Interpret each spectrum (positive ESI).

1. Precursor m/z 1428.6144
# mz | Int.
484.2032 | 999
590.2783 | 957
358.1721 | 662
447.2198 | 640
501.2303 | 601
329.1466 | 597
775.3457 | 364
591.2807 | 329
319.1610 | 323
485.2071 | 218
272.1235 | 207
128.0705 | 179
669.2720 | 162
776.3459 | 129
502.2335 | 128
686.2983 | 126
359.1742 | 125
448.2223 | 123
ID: Not annotated. RT 366 s.

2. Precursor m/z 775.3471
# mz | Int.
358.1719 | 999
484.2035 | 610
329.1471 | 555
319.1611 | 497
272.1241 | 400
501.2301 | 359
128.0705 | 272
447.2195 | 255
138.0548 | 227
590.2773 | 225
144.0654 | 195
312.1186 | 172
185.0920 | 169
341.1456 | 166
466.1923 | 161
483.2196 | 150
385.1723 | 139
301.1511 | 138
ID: Small ions: 144.0654 C6H10NO3+. RT 369 s.

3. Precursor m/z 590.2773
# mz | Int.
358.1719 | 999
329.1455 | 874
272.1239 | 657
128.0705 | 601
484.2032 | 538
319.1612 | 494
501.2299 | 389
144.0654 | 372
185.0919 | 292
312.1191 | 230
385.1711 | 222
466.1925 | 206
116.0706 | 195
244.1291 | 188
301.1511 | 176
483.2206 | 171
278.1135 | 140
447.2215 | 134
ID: Small ions: 144.0654 C6H10NO3+, 116.0706 C5H10NO2+. RT 372 s.

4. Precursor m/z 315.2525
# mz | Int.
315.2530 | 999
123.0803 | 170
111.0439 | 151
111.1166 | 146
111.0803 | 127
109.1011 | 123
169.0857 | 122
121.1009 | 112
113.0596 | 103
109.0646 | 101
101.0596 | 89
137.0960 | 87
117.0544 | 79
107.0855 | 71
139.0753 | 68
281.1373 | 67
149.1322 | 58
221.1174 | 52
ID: Ion formula probably C18H35O4+. Confidence 0.80. RT 379 s.

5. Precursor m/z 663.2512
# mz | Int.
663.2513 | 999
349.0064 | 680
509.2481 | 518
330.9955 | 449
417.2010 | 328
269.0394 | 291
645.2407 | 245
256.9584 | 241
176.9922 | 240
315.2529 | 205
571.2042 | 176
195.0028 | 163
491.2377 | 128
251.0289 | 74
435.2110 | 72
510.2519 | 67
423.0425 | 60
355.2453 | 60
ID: Ranked ion formulas (unconfirmed): C31H43N4O8S2+, score 0.12. Mass differences fit H2O to 645.2407. RT 380 s.

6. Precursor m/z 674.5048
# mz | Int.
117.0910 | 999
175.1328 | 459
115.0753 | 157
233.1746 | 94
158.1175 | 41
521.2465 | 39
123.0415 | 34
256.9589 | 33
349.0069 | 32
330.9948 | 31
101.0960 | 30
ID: Tentatively PPG (11), CC(O)COC(C)COC(C)COC(C)COC(C)COC(C)COC(C)COC(C)COC(C)COC(C)COC(C)CO (C33H68O12, [M+NH4]+). Class: Organooxygen compounds. Confidence 0.69. RT 381 s.
Structure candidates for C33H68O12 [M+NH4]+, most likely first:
- PPG (11), CC(O)COC(C)COC(C)COC(C)COC(C)COC(C)COC(C)COC(C)COC(C)COC(C)COC(C)CO: 0.69
- not listed: 0.31

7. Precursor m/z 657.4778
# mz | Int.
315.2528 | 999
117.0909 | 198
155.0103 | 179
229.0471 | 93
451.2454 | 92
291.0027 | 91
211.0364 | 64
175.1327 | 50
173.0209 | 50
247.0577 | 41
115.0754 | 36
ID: Likely PPG (11), CC(O)COC(C)COC(C)COC(C)COC(C)COC(C)COC(C)COC(C)COC(C)COC(C)COC(C)CO (C33H68O12, [M+H]+). Class: Organooxygen compounds. This scan alone may not settle the call. Confidence 0.78. RT 384 s.
Structure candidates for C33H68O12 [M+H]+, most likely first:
- PPG (11), CC(O)COC(C)COC(C)COC(C)COC(C)COC(C)COC(C)COC(C)COC(C)COC(C)COC(C)CO: 0.78
- not listed: 0.22

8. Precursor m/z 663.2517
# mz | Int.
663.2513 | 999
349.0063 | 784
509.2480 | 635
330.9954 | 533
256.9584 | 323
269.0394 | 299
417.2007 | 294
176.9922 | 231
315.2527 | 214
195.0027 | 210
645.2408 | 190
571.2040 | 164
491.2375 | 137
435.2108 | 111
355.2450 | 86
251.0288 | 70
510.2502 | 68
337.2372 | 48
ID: Ranked ion formulas (unconfirmed): C31H43N4O8S2+, score 0.09. Mass differences fit H2O to 645.2408. RT 386 s.

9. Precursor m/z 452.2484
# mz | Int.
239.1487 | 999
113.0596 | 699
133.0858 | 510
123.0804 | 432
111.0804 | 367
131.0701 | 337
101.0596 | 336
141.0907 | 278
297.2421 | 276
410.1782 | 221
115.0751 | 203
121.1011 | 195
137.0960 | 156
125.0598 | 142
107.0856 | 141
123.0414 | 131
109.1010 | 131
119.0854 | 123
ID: Ion formula probably C20H38NO10+. Another ion of the same compound would help confirm this. Confidence 0.66. RT 386 s.

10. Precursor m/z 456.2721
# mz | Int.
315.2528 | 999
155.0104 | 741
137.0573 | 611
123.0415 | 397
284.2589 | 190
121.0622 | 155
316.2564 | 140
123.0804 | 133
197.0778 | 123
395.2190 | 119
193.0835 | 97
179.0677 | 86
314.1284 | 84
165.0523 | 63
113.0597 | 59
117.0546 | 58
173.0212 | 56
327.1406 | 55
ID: Tentatively the lipid LPE 15:0;O (C20H42NO8P, [M+H]+). Another ion of the same compound would help confirm this. Confidence 0.67. RT 390 s.

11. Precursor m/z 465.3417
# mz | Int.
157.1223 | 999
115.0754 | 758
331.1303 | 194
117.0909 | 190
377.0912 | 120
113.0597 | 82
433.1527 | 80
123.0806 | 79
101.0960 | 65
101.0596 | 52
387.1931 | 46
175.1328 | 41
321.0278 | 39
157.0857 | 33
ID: Likely formula C24H48O8 ([M+H]+, ion C24H49O8+). Confidence 0.84. RT 391 s.

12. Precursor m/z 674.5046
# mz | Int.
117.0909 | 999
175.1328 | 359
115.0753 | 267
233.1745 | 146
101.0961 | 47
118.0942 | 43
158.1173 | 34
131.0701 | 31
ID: Tentatively PPG (11), CC(O)COC(C)COC(C)COC(C)COC(C)COC(C)COC(C)COC(C)COC(C)COC(C)COC(C)CO (C33H68O12, [M+NH4]+). Class: Organooxygen compounds. Confidence 0.70. RT 392 s.
Structure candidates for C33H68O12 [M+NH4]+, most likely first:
- PPG (11), CC(O)COC(C)COC(C)COC(C)COC(C)COC(C)COC(C)COC(C)COC(C)COC(C)COC(C)CO: 0.70
- not listed: 0.30

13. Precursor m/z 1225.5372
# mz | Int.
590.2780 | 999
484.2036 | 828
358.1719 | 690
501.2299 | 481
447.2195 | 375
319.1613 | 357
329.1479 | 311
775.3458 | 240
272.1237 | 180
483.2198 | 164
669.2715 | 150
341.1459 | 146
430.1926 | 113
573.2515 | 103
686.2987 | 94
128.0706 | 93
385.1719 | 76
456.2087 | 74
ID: No annotation. RT 401 s.

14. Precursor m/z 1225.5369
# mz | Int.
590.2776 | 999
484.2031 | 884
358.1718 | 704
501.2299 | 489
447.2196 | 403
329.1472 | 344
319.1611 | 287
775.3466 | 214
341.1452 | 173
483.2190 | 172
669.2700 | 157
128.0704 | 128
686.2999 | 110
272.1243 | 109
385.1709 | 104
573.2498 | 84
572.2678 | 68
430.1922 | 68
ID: No confident match or formula. RT 403 s.

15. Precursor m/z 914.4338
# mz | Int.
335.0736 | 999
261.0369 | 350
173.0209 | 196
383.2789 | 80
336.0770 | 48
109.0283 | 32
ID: Ion formula probably C37H73NO22P+. Confidence 0.58. RT 404 s.
Structure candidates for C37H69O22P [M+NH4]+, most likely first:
- LPIM2(16:0/0:0), CCCCCCCCCCCCCCCC(=O)OCC(O)COP(=O)(O)OC1C(OC2OC(CO)C(O)C(O)C2O)C(O)C(O)C(O)C1OC1OC(CO)C(O)C(O)C1O: 0.19
- not listed: 0.81

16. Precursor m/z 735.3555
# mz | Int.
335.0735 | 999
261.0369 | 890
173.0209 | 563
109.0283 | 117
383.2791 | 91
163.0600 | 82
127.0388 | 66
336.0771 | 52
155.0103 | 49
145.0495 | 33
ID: Tentatively LPIM1(16:0/0:0), CCCCCCCCCCCCCCCC(=O)OCC(O)COP(=O)(O)OC1C(O)C(O)C(O)C(O)C1OC1OC(CO)C(O)C(O)C1O or a related isomer (C31H59O17P, [M+H]+). Confidence 0.52. RT 405 s.
Structure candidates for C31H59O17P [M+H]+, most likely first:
- LPIM1(16:0/0:0), CCCCCCCCCCCCCCCC(=O)OCC(O)COP(=O)(O)OC1C(O)C(O)C(O)C(O)C1OC1OC(CO)C(O)C(O)C1O: 0.52
- not listed: 0.48

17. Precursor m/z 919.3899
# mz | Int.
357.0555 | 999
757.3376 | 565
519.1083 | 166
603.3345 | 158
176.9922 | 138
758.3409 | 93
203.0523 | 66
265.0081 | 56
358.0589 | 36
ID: Ion formula probably C37H69NaO22P+. Class: Glycerophospholipids. Confidence 0.69. RT 405 s.
Structure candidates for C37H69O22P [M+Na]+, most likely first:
- LPIM2(16:0/0:0), CCCCCCCCCCCCCCCC(=O)OCC(O)COP(=O)(O)OC1C(OC2OC(CO)C(O)C(O)C2O)C(O)C(O)C(O)C1OC1OC(CO)C(O)C(O)C1O: 0.25
- not listed: 0.75

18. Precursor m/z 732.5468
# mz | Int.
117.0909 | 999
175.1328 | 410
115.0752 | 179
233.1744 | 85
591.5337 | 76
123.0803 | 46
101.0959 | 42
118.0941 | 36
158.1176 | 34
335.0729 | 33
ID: Likely PPG (12), CC(O)COC(C)COC(C)COC(C)COC(C)COC(C)COC(C)COC(C)COC(C)COC(C)COC(C)COC(C)CO (C36H74O13, [M+NH4]+). Confidence 0.86. RT 406 s.
Structure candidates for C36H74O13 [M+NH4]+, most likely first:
- PPG (12), CC(O)COC(C)COC(C)COC(C)COC(C)COC(C)COC(C)COC(C)COC(C)COC(C)COC(C)COC(C)CO: 0.86
- not listed: 0.14

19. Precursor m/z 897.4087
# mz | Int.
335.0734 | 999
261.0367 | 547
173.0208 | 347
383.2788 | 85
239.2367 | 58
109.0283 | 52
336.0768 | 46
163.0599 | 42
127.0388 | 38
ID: Ion formula probably C37H70O22P+. Confidence 0.61. RT 410 s.
Structure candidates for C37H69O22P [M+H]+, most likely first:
- LPIM2(16:0/0:0), CCCCCCCCCCCCCCCC(=O)OCC(O)COP(=O)(O)OC1C(OC2OC(CO)C(O)C(O)C2O)C(O)C(O)C(O)C1OC1OC(CO)C(O)C(O)C1O: 0.37
- not listed: 0.63

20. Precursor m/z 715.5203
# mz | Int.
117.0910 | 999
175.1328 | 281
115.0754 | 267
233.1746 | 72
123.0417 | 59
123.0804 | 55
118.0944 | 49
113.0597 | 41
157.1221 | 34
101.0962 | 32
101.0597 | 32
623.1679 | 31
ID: Tentatively PPG (12), CC(O)COC(C)COC(C)COC(C)COC(C)COC(C)COC(C)COC(C)COC(C)COC(C)COC(C)COC(C)CO (C36H74O13, [M+H]+). Class: Organooxygen compounds. Confidence 0.66. RT 413 s.
Structure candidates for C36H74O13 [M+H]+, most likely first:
- PPG (12), CC(O)COC(C)COC(C)COC(C)COC(C)COC(C)COC(C)COC(C)COC(C)COC(C)COC(C)COC(C)CO: 0.66
- not listed: 0.34

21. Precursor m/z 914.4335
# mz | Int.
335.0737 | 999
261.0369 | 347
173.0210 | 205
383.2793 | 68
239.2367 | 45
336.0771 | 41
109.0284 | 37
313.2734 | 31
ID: Ion formula probably C37H73NO22P+. Confidence 0.58. RT 415 s.
Structure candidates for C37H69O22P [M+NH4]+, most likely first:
- LPIM2(16:0/0:0), CCCCCCCCCCCCCCCC(=O)OCC(O)COP(=O)(O)OC1C(OC2OC(CO)C(O)C(O)C2O)C(O)C(O)C(O)C1OC1OC(CO)C(O)C(O)C1O: 0.19
- not listed: 0.81

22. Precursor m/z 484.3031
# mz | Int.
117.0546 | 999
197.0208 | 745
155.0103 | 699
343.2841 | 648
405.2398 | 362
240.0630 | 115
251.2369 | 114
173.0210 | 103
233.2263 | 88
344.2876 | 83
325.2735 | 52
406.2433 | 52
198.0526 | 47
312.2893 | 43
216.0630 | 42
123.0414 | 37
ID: Tentatively the lipid LPE 17:0;O (C22H46NO8P, [M+H]+). Confidence 0.76. RT 415 s.

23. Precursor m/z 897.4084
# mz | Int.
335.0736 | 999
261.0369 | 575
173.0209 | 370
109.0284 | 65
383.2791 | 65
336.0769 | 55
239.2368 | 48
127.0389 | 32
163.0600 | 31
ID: Ion formula probably C37H70O22P+. Confidence 0.61. RT 415 s.
Structure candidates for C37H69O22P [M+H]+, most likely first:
- LPIM2(16:0/0:0), CCCCCCCCCCCCCCCC(=O)OCC(O)COP(=O)(O)OC1C(OC2OC(CO)C(O)C(O)C2O)C(O)C(O)C(O)C1OC1OC(CO)C(O)C(O)C1O: 0.37
- not listed: 0.63

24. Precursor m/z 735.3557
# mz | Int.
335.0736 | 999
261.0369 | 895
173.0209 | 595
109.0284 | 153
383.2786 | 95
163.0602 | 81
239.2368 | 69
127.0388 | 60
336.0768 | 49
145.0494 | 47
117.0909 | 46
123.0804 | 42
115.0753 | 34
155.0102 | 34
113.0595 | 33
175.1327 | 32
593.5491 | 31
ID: Tentatively LPIM1(16:0/0:0), CCCCCCCCCCCCCCCC(=O)OCC(O)COP(=O)(O)OC1C(O)C(O)C(O)C(O)C1OC1OC(CO)C(O)C(O)C1O or a related isomer (C31H59O17P, [M+H]+). Confidence 0.52. RT 416 s.
Structure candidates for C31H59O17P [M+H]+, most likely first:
- LPIM1(16:0/0:0), CCCCCCCCCCCCCCCC(=O)OCC(O)COP(=O)(O)OC1C(O)C(O)C(O)C(O)C1OC1OC(CO)C(O)C(O)C1O: 0.52
- not listed: 0.48

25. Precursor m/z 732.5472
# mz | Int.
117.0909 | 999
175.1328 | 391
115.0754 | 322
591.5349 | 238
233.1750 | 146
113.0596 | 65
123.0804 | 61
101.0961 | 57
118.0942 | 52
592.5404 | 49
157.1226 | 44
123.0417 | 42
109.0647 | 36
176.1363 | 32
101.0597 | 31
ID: Likely PPG (12), CC(O)COC(C)COC(C)COC(C)COC(C)COC(C)COC(C)COC(C)COC(C)COC(C)COC(C)COC(C)CO (C36H74O13, [M+NH4]+). Class: Organooxygen compounds. Confidence 0.85. RT 417 s.
Structure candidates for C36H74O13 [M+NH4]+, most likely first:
- PPG (12), CC(O)COC(C)COC(C)COC(C)COC(C)COC(C)COC(C)COC(C)COC(C)COC(C)COC(C)COC(C)CO: 0.85
- not listed: 0.15

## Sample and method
Sample origin: Streptomyces sp.
Mass spectrometer: Q Exactive
Study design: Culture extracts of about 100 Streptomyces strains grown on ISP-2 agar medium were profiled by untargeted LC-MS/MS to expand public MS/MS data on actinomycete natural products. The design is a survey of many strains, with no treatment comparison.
Sample: material: culture extract; method: C18 reversed phase, positive mode DDA, Q Exactive; time: 14 days; extract: methanol; medium: ISP-2 agar
Title: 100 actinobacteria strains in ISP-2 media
